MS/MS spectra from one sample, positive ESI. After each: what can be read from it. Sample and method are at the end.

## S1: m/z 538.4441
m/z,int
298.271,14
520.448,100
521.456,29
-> Best ion formula, uncertain: C32H60NO5+. This scan alone may not settle the call. Some main peaks are unassigned, so the spectrum may be mixed. Observed at 29.9 min.

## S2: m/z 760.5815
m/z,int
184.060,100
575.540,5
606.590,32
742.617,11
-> Tentatively the lipid PC 34:1 (C42H82NO8P, [M+H]+). Observed at 30.1 min.

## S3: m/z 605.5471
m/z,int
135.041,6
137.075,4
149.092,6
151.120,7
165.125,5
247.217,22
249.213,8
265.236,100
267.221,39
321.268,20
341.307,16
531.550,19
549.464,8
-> Best ion formula, uncertain: C39H73O4+. Observed at 30.2 min.

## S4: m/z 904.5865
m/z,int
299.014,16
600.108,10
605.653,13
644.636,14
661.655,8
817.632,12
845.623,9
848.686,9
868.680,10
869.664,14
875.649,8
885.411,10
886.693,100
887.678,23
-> Best ion formula, uncertain: C47H87NO13P+. Some main peaks are unassigned, so the spectrum may be mixed. Observed at 29.8 min.

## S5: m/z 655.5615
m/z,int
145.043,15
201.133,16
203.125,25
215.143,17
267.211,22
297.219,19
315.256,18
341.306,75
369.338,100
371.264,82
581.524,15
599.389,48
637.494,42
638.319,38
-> Ion formula C43H75O4+; adduct and structure open. This scan alone may not settle the call. Observed at 29.8 min.

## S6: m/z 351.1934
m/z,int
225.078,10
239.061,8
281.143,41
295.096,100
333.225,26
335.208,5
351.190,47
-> Ion formula C23H27O3+; adduct and structure open. This scan alone may not settle the call. Some main peaks are unassigned, so the spectrum may be mixed. Observed at 29.7 min.

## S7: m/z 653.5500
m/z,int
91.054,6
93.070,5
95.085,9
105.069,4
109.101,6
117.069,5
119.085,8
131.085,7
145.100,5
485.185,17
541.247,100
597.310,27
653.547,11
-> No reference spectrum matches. No confident formula. Low-mass fragments fit 131.085 C10H11+, 119.085 C9H11+, 95.085 C7H11+. Observed at 30.3 min.

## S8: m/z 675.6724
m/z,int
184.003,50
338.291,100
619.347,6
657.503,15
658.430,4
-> Best ion formula, uncertain: C44H87N2O2+. This scan alone may not settle the call. Observed at 30.1 min.

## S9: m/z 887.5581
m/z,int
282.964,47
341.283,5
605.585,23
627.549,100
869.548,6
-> Tentatively the lipid PI 38:4 (C47H83O13P, [M+H]+). This scan alone may not settle the call. Observed at 30.0 min.

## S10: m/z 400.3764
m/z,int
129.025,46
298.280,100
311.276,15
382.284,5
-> Best ion formula, uncertain: C24H50NO3+. This scan alone may not settle the call. Some main peaks are unassigned, so the spectrum may be mixed. Observed at 30.2 min.

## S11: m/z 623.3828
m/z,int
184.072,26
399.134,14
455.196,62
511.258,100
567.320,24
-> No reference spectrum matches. Ranked ion formulas (unconfirmed): C38H56O5P+, score 0.46. Losses from the precursor: C4H8 to 567.320. Observed at 29.6 min.

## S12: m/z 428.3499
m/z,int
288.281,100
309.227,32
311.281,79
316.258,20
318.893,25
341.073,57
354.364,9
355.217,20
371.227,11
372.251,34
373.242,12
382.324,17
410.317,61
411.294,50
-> Best ion formula, uncertain: C28H46NO2+. Observed at 29.9 min.

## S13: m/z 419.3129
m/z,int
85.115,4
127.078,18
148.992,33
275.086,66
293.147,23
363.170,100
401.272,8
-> Ion formula C26H43O4+; adduct and structure open. This scan alone may not settle the call. Some main peaks are unassigned, so the spectrum may be mixed. Observed at 30.3 min.

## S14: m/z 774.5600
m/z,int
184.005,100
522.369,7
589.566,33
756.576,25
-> Best ion formula, uncertain: C42H81NO9P+. This scan alone may not settle the call. Some main peaks are unassigned, so the spectrum may be mixed. Observed at 29.7 min.

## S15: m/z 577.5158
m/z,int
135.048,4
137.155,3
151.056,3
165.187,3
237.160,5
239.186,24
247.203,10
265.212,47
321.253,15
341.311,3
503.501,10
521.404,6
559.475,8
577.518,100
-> Ion formula C37H69O4+; adduct and structure open. This scan alone may not settle the call. Observed at 30.2 min.

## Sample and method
Organism or sample type: Homo sapiens
Mass spectrometer: LTQ Orbitrap Velos
Preparation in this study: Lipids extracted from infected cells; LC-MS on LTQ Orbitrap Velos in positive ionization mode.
Dose: MOI 5
Material: cells
Time: 48 h post-infection
Method: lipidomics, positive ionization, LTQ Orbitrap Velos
Strain: 2B4
Treatment: mock infection
Title: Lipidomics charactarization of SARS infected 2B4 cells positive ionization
